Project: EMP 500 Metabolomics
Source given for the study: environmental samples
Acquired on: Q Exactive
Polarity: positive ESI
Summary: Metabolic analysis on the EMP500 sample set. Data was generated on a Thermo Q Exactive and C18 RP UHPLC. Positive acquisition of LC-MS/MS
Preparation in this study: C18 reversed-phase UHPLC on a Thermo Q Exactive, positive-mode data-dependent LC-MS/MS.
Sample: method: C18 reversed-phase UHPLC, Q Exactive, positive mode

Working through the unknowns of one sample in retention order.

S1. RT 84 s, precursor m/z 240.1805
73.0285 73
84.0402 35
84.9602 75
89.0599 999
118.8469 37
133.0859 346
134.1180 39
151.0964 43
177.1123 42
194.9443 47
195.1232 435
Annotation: Tentatively 3,6,9,12-Tetraoxatetradecan-1-ol, CCOCCOCCOCCOCCO (C10H22O5, [M+NH4]+). Class: Organooxygen compounds. Confidence 0.53.
Chance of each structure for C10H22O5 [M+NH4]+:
  0.53 3,6,9,12-Tetraoxatetradecan-1-ol, CCOCCOCCOCCOCCO
  0.47 not listed
Fragment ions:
  m/z 73.0285 C3H5O2+
  m/z 89.0599 C4H9O2+
  m/z 151.0964 C6H15O4+
  m/z 177.1123 C8H17O4+
  m/z 195.1232 C8H19O5+

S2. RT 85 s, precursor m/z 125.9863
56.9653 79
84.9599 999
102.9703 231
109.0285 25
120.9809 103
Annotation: Probably not a sample metabolite as such: calcium adduct ion, CaC3H4NO2+. Confidence 0.65.

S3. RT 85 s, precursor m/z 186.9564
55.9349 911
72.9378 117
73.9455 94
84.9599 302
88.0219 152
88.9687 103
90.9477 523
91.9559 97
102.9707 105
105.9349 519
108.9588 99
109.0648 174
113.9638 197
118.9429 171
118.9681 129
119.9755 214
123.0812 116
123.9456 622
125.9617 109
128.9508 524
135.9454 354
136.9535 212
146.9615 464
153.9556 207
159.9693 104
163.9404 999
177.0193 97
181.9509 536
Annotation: Likely inorganic or metal-containing ion. Confidence 0.80.

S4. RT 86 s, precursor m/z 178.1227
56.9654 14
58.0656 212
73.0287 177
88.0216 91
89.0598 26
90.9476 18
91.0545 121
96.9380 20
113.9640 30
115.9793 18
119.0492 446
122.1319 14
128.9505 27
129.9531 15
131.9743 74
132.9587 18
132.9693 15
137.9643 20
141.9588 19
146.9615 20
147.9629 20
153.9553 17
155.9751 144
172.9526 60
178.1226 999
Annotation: Tentatively trimethyl(phenacyl)azanium, C[N+](C)(C)CC(=O)c1ccccc1 (C11H16NO, [M]+). Confidence 0.55.
Chance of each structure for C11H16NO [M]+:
  0.55 trimethyl(phenacyl)azanium, C[N+](C)(C)CC(=O)c1ccccc1
  0.45 not listed
Fragment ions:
  m/z 58.0656 C3H8N+
  m/z 91.0545 C7H7+
  m/z 119.0492 C8H7O+
  m/z 178.1226 precursor

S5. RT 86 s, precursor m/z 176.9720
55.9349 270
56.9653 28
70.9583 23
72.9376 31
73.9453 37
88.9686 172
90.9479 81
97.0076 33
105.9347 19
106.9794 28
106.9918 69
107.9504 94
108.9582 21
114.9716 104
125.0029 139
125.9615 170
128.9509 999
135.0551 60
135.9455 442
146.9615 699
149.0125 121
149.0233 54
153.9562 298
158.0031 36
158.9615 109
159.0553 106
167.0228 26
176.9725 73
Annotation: Likely inorganic or metal-containing ion. Confidence 0.80.

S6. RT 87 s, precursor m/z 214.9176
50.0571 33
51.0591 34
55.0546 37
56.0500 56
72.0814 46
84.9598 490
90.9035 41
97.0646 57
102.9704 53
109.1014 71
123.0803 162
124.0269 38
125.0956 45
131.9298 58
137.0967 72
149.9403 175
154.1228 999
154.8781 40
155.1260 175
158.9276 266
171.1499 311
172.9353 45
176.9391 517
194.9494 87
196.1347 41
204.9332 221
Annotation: Formula: undetermined. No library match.

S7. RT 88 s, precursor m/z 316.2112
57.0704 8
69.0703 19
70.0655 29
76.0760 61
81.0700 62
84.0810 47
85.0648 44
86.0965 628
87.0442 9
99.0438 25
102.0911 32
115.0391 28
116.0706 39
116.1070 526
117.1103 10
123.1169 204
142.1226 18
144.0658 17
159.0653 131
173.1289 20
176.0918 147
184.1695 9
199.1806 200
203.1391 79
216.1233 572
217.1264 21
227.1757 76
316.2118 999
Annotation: Tentatively COC(=O)CCC(=O)OCCN1C(C)(C)CC(O)CC1(C)C (C16H29NO5, [M+H]+). Confidence 0.64.
Chance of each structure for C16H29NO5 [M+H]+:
  0.64 COC(=O)CCC(=O)OCCN1C(C)(C)CC(O)CC1(C)C
  0.07 C=C(CC(=O)OC)OOCCN1C(C)(C)CC(O)CC1(C)C
  0.03 COC(=O)CCC(=O)OCCN1C(C)(C)CCC(O)C1(C)C
  0.26 not listed
Fragment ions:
  m/z 70.0655 C4H8N+
  m/z 76.0760 C3H10NO+
  m/z 81.0700 C6H9+
  m/z 84.0810 C5H10N+
  m/z 85.0648 C5H9O+
  m/z 86.0965 C5H12N+
  m/z 102.0911 C5H12NO+
  m/z 115.0391 C5H7O3+
  m/z 116.0706 C5H10NO2+
  m/z 116.1070 C6H14NO+
  m/z 123.1169 C9H15+
  m/z 159.0653 C7H11O4+
  m/z 176.0918 C7H14NO4+
  m/z 216.1233 C10H18NO4+
  m/z 316.2118 precursor

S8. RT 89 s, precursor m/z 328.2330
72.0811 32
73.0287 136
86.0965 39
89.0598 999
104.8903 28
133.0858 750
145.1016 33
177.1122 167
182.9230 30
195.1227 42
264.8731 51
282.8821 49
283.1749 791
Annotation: Tentatively CCOCCOCCOCCOCCOCCOCCO (C14H30O7, [M+NH4]+). Class: Organooxygen compounds. Confidence 0.62.
Chance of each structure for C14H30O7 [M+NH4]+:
  0.62 CCOCCOCCOCCOCCOCCOCCO
  0.38 not listed
Fragment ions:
  m/z 73.0287 C3H5O2+
  m/z 89.0598 C4H9O2+
  m/z 133.0858 C6H13O3+
  m/z 177.1122 C8H17O4+
  m/z 195.1227 C8H19O5+
  m/z 283.1749 C12H27O7+

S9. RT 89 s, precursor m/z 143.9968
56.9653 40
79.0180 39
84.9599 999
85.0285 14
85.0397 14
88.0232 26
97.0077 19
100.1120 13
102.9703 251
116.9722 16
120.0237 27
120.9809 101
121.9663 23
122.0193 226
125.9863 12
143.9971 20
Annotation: Likely inorganic or metal-containing ion. Confidence 0.80.

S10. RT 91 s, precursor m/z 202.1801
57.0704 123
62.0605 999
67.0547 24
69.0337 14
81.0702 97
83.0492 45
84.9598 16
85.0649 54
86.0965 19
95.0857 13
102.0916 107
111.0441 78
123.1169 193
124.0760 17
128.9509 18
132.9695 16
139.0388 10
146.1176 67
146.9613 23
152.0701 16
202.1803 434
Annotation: Likely 4-Hydroxy-1-(2-hydroxyethyl)-2,2,6,6-tetramethylpiperidine, CC1(C)CC(O)CC(C)(C)N1CCO (C11H23NO2, [M+H]+). Confidence 0.85.
Chance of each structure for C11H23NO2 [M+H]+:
  0.85 4-Hydroxy-1-(2-hydroxyethyl)-2,2,6,6-tetramethylpiperidine, CC1(C)CC(O)CC(C)(C)N1CCO
  0.15 not listed
Fragment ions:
  m/z 57.0704 C4H9+
  m/z 62.0605 C2H8NO+
  m/z 81.0702 C6H9+
  m/z 83.0492 C5H7O+
  m/z 85.0649 C5H9O+
  m/z 102.0916 C5H12NO+
  m/z 123.1169 C9H15+
  m/z 146.1176 C7H16NO2+
  m/z 202.1803 precursor

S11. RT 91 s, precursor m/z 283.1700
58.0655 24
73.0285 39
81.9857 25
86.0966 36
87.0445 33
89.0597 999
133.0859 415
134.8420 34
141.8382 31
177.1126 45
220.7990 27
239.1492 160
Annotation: Fragments with one fitting formula: 133.0859 C6H13O3+, 89.0597 C4H9O2+. Formula: undetermined. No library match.

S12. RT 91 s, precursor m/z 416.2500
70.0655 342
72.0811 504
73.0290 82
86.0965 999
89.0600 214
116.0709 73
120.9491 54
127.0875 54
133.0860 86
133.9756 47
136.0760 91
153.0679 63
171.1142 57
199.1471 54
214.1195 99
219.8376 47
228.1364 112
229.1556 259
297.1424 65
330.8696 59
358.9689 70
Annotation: Likely formula C18H33N5O6 ([M+H]+, ion C18H34N5O6+). A better scan would help confirm this. Confidence 0.91.
Fragment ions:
  m/z 70.0655 C4H8N+
  m/z 72.0811 C4H10N+
  m/z 73.0290 C3H5O2+
  m/z 86.0965 C5H12N+
  m/z 89.0600 C4H9O2+
  m/z 116.0709 C5H10NO2+
  m/z 127.0875 C6H11N2O+
  m/z 133.0860 C6H13O3+
  m/z 136.0760 C8H10NO+
  m/z 214.1195 C9H16N3O3+
  m/z 229.1556 C11H21N2O3+

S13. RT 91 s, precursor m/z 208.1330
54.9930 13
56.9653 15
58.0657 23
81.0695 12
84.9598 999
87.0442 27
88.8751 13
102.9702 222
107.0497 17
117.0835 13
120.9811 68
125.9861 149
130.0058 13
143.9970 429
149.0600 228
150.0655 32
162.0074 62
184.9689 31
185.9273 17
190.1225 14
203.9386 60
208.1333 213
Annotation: Best ion formula, uncertain: C12H18NO2+. Some main peaks are unassigned, so the spectrum may be mixed.

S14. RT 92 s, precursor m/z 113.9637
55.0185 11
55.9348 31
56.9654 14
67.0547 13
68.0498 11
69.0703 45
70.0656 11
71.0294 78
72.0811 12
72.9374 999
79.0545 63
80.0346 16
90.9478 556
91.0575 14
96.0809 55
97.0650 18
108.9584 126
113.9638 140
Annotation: Probably not a sample metabolite as such: iron adduct ion, FeC2H4NO+. Confidence 0.97.

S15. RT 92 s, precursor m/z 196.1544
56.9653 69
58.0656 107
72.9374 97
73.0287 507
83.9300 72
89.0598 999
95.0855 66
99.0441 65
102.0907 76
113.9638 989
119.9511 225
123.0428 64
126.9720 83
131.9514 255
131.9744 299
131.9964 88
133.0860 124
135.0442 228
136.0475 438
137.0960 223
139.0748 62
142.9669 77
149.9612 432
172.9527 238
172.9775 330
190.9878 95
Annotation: Likely formula C8H18O4 ([M+NH4]+, ion C8H22NO4+). Some main peaks are unassigned, so the spectrum may be mixed.

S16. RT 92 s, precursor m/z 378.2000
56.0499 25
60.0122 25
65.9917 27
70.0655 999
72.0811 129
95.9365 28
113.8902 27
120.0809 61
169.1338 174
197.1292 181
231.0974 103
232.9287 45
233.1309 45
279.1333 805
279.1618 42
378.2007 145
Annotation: Tentatively Val-Pro-Tyr, CC(C)C(N)C(=O)N1CCCC1C(=O)NC(Cc1ccc(O)cc1)C(=O)O or a related isomer (C19H27N3O5, [M+H]+). Class: Carboxylic acids and derivatives. Confidence 0.67.
Chance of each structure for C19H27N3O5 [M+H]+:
  0.67 Val-Pro-Tyr, CC(C)C(N)C(=O)N1CCCC1C(=O)NC(Cc1ccc(O)cc1)C(=O)O
  0.33 not listed
Fragment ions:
  m/z 70.0655 C4H8N+
  m/z 72.0811 C4H10N+
  m/z 120.0809 C8H10N+
  m/z 169.1338 C9H17N2O+
  m/z 197.1292 C10H17N2O2+
  m/z 231.0974 C9H15N2O5+
  m/z 279.1333 C14H19N2O4+
  m/z 378.2007 precursor

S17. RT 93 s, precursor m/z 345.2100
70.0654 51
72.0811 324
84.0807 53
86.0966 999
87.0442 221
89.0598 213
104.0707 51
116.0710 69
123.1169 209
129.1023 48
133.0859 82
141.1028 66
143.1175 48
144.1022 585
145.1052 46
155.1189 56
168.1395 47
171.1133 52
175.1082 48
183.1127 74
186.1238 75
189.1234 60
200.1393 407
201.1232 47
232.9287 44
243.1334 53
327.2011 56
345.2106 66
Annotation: Fragments with one fitting formula: 144.1022 C7H14NO2+, 141.1028 C7H13N2O+, 123.1169 C9H15+, 116.0710 C5H10NO2+, 104.0707 C4H10NO2+, 89.0598 C4H9O2+, 87.0442 C4H7O2+, 86.0966 C5H12N+, 84.0807 C5H10N+, 72.0811 C4H10N+, 70.0654 C4H8N+. Formula: undetermined. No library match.

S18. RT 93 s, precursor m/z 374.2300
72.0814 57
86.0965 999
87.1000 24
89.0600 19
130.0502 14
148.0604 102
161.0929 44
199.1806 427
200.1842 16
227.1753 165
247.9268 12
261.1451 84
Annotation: Tentatively Ile-Ile-Glu, CCC(C)C(N)C(=O)NC(C(=O)NC(CCC(=O)O)C(=O)O)C(C)CC or a related isomer (C17H31N3O6, [M+H]+). Confidence 0.51.
Chance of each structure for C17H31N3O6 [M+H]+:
  0.16 Ile-Ile-Glu, CCC(C)C(N)C(=O)NC(C(=O)NC(CCC(=O)O)C(=O)O)C(C)CC
  0.10 Leu-Leu-Glu, CC(C)CC(N)C(=O)NC(CC(C)C)C(=O)NC(CCC(=O)O)C(=O)O
  0.07 Ile-Leu-Glu, CCC(C)C(N)C(=O)NC(CC(C)C)C(=O)NC(CCC(=O)O)C(=O)O
  0.05 Leu-Ile-Glu, CCC(C)C(NC(=O)C(N)CC(C)C)C(=O)NC(CCC(=O)O)C(=O)O
  0.62 not listed
Fragment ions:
  m/z 72.0814 C4H10N+
  m/z 86.0965 C5H12N+
  m/z 148.0604 C5H10NO4+
  m/z 161.0929 C6H13N2O3+
  m/z 199.1806 C11H23N2O+
  m/z 227.1753 C12H23N2O2+
  m/z 261.1451 C11H21N2O5+

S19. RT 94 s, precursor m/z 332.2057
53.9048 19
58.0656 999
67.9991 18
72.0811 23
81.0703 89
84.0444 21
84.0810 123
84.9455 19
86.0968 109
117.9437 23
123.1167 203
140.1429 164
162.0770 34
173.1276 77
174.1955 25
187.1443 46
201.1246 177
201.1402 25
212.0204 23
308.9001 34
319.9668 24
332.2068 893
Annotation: Best ion formula, uncertain: C16H30NO6+. A better scan would help confirm this. Confidence 0.56.
Fragment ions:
  m/z 58.0656 C3H8N+
  m/z 81.0703 C6H9+
  m/z 84.0810 C5H10N+
  m/z 86.0968 C5H12N+
  m/z 123.1167 C9H15+
  m/z 140.1429 C9H18N+
  m/z 332.2068 precursor
